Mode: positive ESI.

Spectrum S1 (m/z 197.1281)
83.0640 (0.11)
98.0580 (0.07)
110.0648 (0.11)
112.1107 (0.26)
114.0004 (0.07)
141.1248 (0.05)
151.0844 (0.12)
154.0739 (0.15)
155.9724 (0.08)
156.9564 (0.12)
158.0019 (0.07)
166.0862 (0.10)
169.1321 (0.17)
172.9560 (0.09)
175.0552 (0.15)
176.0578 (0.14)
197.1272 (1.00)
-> C10H17N2O2+; most likely C10H16N2O2 as [M+H]+. No structure assigned. tR 72 s.

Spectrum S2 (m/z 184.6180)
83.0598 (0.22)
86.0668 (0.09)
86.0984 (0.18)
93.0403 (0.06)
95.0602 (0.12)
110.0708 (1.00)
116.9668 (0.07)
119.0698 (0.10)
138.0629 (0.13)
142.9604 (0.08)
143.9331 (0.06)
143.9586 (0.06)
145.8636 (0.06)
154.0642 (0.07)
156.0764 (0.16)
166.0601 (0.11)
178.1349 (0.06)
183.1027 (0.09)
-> No formula scored well. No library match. tR 73 s.

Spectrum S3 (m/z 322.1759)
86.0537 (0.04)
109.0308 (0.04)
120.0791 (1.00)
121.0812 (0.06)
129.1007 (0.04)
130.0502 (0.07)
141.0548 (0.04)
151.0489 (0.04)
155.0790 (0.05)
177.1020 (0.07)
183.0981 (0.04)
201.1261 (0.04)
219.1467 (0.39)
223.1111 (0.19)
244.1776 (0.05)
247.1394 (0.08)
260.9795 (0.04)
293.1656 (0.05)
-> The ion is C16H24N3O4+. A better scan would help confirm this. tR 74 s.

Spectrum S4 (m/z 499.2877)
127.0882 (0.13)
143.1117 (0.06)
155.0772 (0.27)
173.1285 (0.06) "C8H17N2O2+"
212.1050 (0.06)
216.0956 (0.06)
254.1509 (0.21)
267.1181 (0.06)
297.1896 (0.09)
329.1826 (1.00)
331.1568 (0.15)
331.1878 (0.06)
344.1447 (0.06) "C14H22N3O7+"
364.1676 (0.06)
400.2230 (0.07)
424.2627 (0.09)
425.2548 (0.06)
497.2878 (0.10)
-> Tentative composition C22H39N6O7+. (p = 0.56). tR 74 s.
Chance of each structure for C22H38N6O7 [M+H]+: CCC(C)C(NC(=O)CN)C(=O)N1CCCC1C(=O)NCC(=O)NC(C(=O)NCC(=O)O)C(C)C (0.14); CC(NC(=O)C(N)C(C)C)C(=O)N1CCCC1C(=O)NCC(=O)NC(C(=O)NCC(=O)O)C(C)C (0.10); Hexapeptide-12, CC(N)C(=O)N1CCCC1C(=O)NCC(=O)NC(C(=O)NCC(=O)NC(C(=O)O)C(C)C)C(C)C (0.03); CC(NC(=O)CNC(=O)C1CCCN1C(=O)C(N)C(C)C)C(=O)NC(C(=O)NCC(=O)O)C(C)C (0.03); none of these (0.70)

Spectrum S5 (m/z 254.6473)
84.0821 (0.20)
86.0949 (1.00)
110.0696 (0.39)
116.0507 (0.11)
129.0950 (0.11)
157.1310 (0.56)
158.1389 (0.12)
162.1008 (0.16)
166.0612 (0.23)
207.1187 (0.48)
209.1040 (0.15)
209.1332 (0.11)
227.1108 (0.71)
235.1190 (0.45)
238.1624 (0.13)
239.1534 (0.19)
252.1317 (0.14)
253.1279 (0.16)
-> No formula scored well. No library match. tR 76 s.

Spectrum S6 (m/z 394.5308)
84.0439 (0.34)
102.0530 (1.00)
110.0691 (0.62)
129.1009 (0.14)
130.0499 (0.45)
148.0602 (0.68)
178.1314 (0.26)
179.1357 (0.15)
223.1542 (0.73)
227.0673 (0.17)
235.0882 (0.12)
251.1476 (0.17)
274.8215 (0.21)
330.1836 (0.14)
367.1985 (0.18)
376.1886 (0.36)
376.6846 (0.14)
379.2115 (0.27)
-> Fragments with one fitting formula: 130.0499 C5H8NO3+, 84.0439 C4H6NO+. No formula scored well. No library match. tR 78 s.

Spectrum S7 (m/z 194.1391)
86.0560 (0.19)
86.0955 (1.00) "C5H12N+"
97.0713 (0.20)
111.0684 (0.12)
112.0874 (0.32)
116.0713 (0.13) "C5H10NO2+ (loss of C3H10O2)"
119.9470 (0.11)
125.0879 (0.10)
132.1015 (0.27) "C6H14NO2+ (loss of C2H6O2)"
135.0410 (0.10)
137.0927 (0.12)
138.1264 (0.17)
158.0930 (0.22)
168.0232 (0.20)
168.1359 (0.10)
175.1102 (0.13)
176.1299 (0.13)
185.0234 (0.11)
-> Tentative composition C8H20NO4+. A better scan would help confirm this. (p = 0.74). tR 78 s.

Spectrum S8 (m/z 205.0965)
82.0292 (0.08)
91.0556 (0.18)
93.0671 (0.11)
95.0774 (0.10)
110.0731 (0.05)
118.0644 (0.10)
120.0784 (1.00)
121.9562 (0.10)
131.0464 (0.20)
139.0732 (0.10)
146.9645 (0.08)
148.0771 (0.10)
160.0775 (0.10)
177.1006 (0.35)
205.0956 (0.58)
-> The ion is C11H13N2O2+. A better scan would help confirm this. tR 80 s.

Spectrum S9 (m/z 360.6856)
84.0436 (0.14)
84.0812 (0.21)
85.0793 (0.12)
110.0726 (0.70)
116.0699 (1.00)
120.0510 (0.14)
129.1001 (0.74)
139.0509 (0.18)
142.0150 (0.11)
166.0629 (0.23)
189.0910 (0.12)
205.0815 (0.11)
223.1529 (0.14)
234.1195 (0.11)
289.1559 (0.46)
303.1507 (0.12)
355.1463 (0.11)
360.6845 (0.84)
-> Fragments with one fitting formula: 116.0699 C5H10NO2+, 84.0812 C5H10N+, 84.0436 C4H6NO+. No formula scored well. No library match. tR 84 s.

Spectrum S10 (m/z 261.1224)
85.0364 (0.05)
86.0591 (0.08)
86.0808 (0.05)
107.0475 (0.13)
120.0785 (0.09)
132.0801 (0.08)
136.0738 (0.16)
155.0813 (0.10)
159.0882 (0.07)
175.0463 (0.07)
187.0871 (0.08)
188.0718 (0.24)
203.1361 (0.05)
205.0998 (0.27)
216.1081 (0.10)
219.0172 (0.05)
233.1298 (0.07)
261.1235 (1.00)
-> The ion is C14H17N2O3+. A better scan would help confirm this. tR 85 s.

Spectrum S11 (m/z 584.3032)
86.0955 (0.04) "C5H12N+"
127.0842 (0.27)
143.0784 (0.15)
147.0781 (0.07) "C8H9N3+•"
155.0800 (0.26)
171.0758 (0.07) "C7H11N2O3+"
244.1229 (0.04) "C5H18N5O6+"
260.1609 (0.09)
282.1427 (0.06)
284.1641 (0.04) "C18H22NO2+"
325.1515 (0.05)
339.1966 (0.04)
410.2361 (0.08)
430.2298 (0.19)
438.2352 (0.41) "C20H32N5O6+"
439.2451 (0.07)
527.2847 (0.07) "C23H39N6O8+ (loss of C2H3NO)"
584.3038 (1.00) "C25H42N7O9+ precursor"
-> C25H42N7O9+; most likely C25H41N7O9 as [M+H]+. No structure assigned. A better scan would help confirm this. (p = 0.75). tR 85 s.

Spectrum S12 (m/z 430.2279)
86.0594 (0.28) "C4H8NO+"
86.0958 (0.11) "C5H12N+"
127.0868 (0.11) "C6H11N2O+"
143.0780 (0.14)
155.0811 (0.13) "C7H11N2O2+"
169.1333 (0.23) "C9H17N2O+"
170.1362 (0.09)
187.1098 (0.16)
197.1324 (0.12) "C15H17+"
245.1072 (0.10) "C5H17N4O7+"
254.1473 (0.16) "C12H20N3O3+"
272.1612 (0.53)
302.1704 (1.00) "C13H24N3O5+"
303.1689 (0.18) "C17H23N2O3+"
325.2259 (0.16)
327.2238 (0.07)
329.1824 (0.17)
428.2476 (0.08)
-> C18H32N5O7+; most likely C18H31N5O7 as [M+H]+. No structure assigned. Likely class: Carboxylic acids and derivatives. A better scan would help confirm this. (p = 0.83). tR 88 s.

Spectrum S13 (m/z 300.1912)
84.0430 (0.09) "C4H6NO+"
86.0592 (0.17) "C4H8NO+"
86.0943 (0.18)
102.0547 (0.09) "C4H8NO2+"
110.0717 (0.11) "C5H8N3+"
132.0993 (0.09)
132.1152 (0.09)
141.1016 (0.76) "C7H13N2O+"
143.1171 (0.13) "C7H15N2O+"
159.1119 (0.10) "C7H15N2O2+"
167.9735 (0.11)
169.0970 (1.00) "C8H13N2O2+"
171.1133 (0.10) "C8H15N2O2+"
189.0877 (0.09) "C7H13N2O4+"
189.1254 (0.11)
203.1385 (0.30) "C9H19N2O3+ (loss of C5H7NO)"
247.8831 (0.11)
300.1923 (0.45) "C14H26N3O4+ precursor"
-> Tentative composition C14H26N3O4+. Likely class: Carboxylic acids and derivatives. (p = 0.58). tR 88 s.
Chance of each structure for C14H25N3O4 [M+H]+: Pro-Ala-Ile, CCC(C)C(NC(=O)C(C)NC(=O)C1CCCN1)C(=O)O (0.20); CCC1NC(=O)C(CO)N(C)C(=O)C(CC(C)C)NC1=O (in silico) (0.03); none of these (0.77)

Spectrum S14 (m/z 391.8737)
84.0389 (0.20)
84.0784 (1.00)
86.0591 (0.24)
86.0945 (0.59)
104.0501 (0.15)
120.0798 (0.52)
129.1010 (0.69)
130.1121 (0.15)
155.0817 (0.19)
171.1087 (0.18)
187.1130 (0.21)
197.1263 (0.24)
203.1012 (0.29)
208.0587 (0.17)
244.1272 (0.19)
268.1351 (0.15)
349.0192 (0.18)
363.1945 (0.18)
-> Fragments with one fitting formula: 104.0501 C7H6N+, 86.0591 C4H8NO+. No formula scored well. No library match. tR 89 s.

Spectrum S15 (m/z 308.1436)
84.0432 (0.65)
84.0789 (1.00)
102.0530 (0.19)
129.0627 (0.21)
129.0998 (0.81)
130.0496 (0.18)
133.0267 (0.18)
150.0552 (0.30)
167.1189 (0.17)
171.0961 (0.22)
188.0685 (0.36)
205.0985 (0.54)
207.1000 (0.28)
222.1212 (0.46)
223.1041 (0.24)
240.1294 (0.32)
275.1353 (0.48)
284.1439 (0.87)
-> Fragments with one fitting formula: 130.0496 C5H8NO3+. No formula scored well. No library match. tR 90 s.

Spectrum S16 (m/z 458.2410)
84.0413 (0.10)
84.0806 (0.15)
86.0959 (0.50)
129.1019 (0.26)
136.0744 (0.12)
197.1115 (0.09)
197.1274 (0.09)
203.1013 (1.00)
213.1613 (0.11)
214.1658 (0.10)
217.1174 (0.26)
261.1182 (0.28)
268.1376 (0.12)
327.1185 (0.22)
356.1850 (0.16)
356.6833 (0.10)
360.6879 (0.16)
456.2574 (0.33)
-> Fragments with one fitting formula: 86.0959 C5H12N+, 84.0806 C5H10N+. No formula scored well. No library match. tR 90 s.

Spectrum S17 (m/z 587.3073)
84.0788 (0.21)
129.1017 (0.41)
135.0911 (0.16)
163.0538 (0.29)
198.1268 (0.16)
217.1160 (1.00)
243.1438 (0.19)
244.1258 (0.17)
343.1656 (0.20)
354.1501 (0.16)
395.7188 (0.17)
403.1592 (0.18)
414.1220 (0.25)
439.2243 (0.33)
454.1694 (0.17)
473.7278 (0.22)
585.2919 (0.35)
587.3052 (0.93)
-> Fragments with one fitting formula: 135.0911 C8H11N2+. No formula scored well. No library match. tR 93 s.

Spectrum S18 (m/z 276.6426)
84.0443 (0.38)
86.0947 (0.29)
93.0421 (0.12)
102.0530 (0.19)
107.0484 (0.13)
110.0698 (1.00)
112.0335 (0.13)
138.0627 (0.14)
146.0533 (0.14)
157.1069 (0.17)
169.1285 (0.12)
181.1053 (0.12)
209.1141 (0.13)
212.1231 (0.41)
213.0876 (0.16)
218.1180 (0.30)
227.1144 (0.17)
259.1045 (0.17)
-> No formula scored well. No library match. tR 94 s.

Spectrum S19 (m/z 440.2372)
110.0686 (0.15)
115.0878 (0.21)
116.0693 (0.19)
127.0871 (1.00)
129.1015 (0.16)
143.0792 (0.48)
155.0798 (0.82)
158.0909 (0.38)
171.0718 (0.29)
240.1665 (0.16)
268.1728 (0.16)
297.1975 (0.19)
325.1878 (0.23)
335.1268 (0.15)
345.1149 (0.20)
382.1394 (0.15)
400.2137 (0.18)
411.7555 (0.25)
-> Fragments with one fitting formula: 127.0871 C6H11N2O+, 116.0693 C5H10NO2+. No formula scored well. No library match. tR 95 s.

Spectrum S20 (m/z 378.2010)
84.0451 (0.13) "C4H6NO+"
115.0854 (0.19) "C5H11N2O+"
116.0705 (0.81) "C5H10NO2+"
119.0491 (0.18) "C8H7O+"
120.0758 (0.15) "C3H10N3O2+"
136.0766 (0.93)
137.0826 (0.12)
146.0585 (0.09) "C9H8NO+"
235.1429 (1.00) "C13H19N2O2+"
236.1463 (0.13)
249.0985 (0.13) "C13H15NO4+•"
263.1379 (0.23) "C14H19N2O3+"
281.0991 (0.11) "C12H15N3O5+•"
292.0269 (0.10)
296.1704 (0.10) "C15H24N2O4+•"
323.1604 (0.09) "C16H23N2O5+ (loss of C3H5N)"
331.1148 (0.10)
353.0491 (0.15)
-> C19H28N3O5+; most likely C19H27N3O5 as [M+H]+. No structure assigned. Likely class: Carboxylic acids and derivatives. (p = 0.85). tR 96 s.
Chance of each structure for C19H27N3O5 [M+H]+: Val-Tyr-Pro, CC(C)C(N)C(=O)NC(Cc1ccc(O)cc1)C(=O)N1CCCC1C(=O)O (0.24); Tyr-Val-Pro, CC(C)C(NC(=O)C(N)Cc1ccc(O)cc1)C(=O)N1CCCC1C(=O)O (0.20); none of these (0.56)

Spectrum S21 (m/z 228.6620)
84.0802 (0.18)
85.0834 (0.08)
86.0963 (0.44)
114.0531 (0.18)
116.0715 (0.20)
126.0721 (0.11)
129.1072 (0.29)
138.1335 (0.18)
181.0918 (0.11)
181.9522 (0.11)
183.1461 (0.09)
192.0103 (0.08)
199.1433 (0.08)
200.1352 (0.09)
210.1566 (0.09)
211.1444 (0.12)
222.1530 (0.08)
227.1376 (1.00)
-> No formula scored well. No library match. tR 97 s.

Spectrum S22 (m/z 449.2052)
104.0512 (0.82)
116.0697 (0.55) "C5H10NO2+"
117.0719 (0.11)
130.0843 (0.30)
141.0644 (0.18) "C6H9N2O2+"
157.0938 (0.13)
171.1148 (0.12)
175.1035 (0.27)
185.0892 (0.46)
203.1018 (0.43) "C8H15N2O4+"
204.0981 (0.11) "C7H14N3O4+"
233.0908 (0.11) "C12H13N2O3+"
244.1048 (0.09)
247.1100 (1.00) "C10H19N2O3S+"
248.1166 (0.10)
271.1105 (0.09) "C12H19N2O3S+"
316.1295 (0.72)
317.1322 (0.09)
-> [M+H]+ of C18H32N4O7S; a weak lead is CSCCC(NC(=O)C(NC(=O)C(N)C(C)O)C(C)O)C(=O)N1CCCC1C(=O)O or something close to it. Likely class: Carboxylic acids and derivatives. (p = 0.55). tR 98 s.
Chance of each structure for C18H32N4O7S [M+H]+: CSCCC(NC(=O)C(NC(=O)C(N)C(C)O)C(C)O)C(=O)N1CCCC1C(=O)O (0.55); none of these (0.45)

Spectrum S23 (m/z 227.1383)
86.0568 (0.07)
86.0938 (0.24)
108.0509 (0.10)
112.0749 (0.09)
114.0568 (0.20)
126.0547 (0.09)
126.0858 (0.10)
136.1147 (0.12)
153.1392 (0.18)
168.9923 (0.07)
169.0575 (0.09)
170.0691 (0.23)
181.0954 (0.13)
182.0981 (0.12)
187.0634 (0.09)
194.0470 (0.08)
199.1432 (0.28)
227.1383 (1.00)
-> C11H19N2O3+; most likely C11H18N2O3 as [M+H]+. No structure assigned. tR 98 s.

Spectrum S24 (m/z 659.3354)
84.0439 (0.12) "C4H6NO+"
86.0957 (0.08) "C5H12N+"
157.0976 (0.14) "C7H13N2O2+"
183.1033 (0.07) "C13H13N+•"
209.0529 (0.10)
240.1401 (0.09)
258.0927 (0.08)
271.1273 (0.10)
297.0717 (0.09)
339.1798 (0.07)
355.1215 (0.08)
373.1340 (0.08) "C14H21N4O8+"
384.2256 (0.11)
390.1471 (0.20)
495.2443 (0.12)
512.2839 (0.09)
642.3156 (0.17)
659.3369 (1.00) "C27H47N8O11+ precursor"
-> C27H47N8O11+; most likely C27H46N8O11 as [M+H]+. No structure assigned. A better scan would help confirm this. (p = 0.87). tR 99 s.

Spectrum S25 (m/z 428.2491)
127.0846 (0.13)
129.0988 (0.16)
147.0773 (0.12)
155.0757 (0.17)
169.1308 (0.09)
254.1503 (0.18) "C12H20N3O3+"
264.1205 (0.08)
265.1483 (0.10) "C9H21N4O5+"
268.1689 (0.08)
286.1345 (0.09)
325.2193 (0.18)
329.1812 (1.00) "C14H25N4O5+ (loss of C5H9NO)"
330.1877 (0.20)
343.1691 (0.08)
345.1819 (0.11)
350.1294 (0.10)
353.2177 (0.15) "C17H29N4O4+ (loss of C2H5NO2)"
428.2518 (0.88) "C19H34N5O6+ precursor"
-> [M+H]+ of C19H33N5O6; probably CC(C)C(N)C(=O)N1CCCC1C(=O)NCC(=O)NC(C(=O)NCC(=O)O)C(C)C or a near isomer. (p = 0.71). tR 101 s.
Chance of each structure for C19H33N5O6 [M+H]+: CC(C)C(N)C(=O)N1CCCC1C(=O)NCC(=O)NC(C(=O)NCC(=O)O)C(C)C (0.71); none of these (0.29)

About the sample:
Study organism: Homo sapiens
Instrument: maXis
Preparation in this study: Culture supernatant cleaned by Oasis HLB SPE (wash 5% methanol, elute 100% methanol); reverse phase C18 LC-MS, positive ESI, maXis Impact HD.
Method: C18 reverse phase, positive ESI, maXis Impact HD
Setting: aerobic
Material: culture supernatant
Extract: SPE, 100% methanol elution
Strain: Klebsiella sp. OBRC7
Medium: brain heart infusion broth
Study: HMP cultures full set
